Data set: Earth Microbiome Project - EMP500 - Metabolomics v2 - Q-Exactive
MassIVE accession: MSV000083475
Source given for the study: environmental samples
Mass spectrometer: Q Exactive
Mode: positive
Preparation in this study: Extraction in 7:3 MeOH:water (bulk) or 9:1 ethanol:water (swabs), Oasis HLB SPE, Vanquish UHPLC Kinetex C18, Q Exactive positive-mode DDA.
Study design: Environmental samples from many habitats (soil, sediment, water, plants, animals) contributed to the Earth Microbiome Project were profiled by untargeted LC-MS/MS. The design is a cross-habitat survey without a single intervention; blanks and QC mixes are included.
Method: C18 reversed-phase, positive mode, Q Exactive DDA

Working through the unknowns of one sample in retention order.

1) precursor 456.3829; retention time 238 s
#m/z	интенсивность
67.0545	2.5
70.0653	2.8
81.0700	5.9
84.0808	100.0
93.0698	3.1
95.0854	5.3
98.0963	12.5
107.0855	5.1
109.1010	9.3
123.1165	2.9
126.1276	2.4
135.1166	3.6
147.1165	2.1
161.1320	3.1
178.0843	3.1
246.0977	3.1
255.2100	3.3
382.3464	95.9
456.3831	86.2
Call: Tentative composition C30H50NO2+.
Assigned peaks: 81.0700 = C6H9+; 84.0808 = C5H10N+; 95.0854 = C7H11+; 98.0963 = C6H12N+; 107.0855 = C8H11+; 109.1010 = C8H13+; 382.3464 = C27H44N+; 456.3831 = precursor

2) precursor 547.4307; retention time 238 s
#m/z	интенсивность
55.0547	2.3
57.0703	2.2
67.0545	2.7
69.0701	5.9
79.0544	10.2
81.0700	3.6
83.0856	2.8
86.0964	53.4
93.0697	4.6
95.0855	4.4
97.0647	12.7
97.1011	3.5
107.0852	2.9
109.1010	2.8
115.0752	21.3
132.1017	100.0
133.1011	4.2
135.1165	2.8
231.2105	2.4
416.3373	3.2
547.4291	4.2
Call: Candidate ion formulas, none certain: C29H59N2O7+ (score 0.50, explains 97%). If C29H59N2O7+: main product ions: 133.1011 C10H13+, 132.1017 C6H14NO2+, 115.0752 C6H11O2+, 97.0647 C6H9O+, 95.0855 C7H11+, 93.0697 C7H9+, 86.0964 C5H12N+, 79.0544 C6H7+, 69.0701 C5H9+. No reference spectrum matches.

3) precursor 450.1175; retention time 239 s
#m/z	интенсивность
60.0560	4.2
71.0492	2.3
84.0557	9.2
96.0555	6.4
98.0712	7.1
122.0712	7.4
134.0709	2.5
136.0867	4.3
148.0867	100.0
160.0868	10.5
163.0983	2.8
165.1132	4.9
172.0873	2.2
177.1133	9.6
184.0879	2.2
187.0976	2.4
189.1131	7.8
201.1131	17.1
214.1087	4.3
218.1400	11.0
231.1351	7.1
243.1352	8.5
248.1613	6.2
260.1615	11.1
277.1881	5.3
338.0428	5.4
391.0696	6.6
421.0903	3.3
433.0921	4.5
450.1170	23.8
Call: Fragments with one fitting formula: 160.0868 C9H10N3+, 148.0867 C8H10N3+, 122.0712 C6H8N3+, 98.0712 C4H8N3+, 96.0555 C4H6N3+, 84.0557 C3H6N3+. Candidate ion formulas, none certain: C17H20N7O6S+ (score 0.14, explains 96%). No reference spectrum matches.
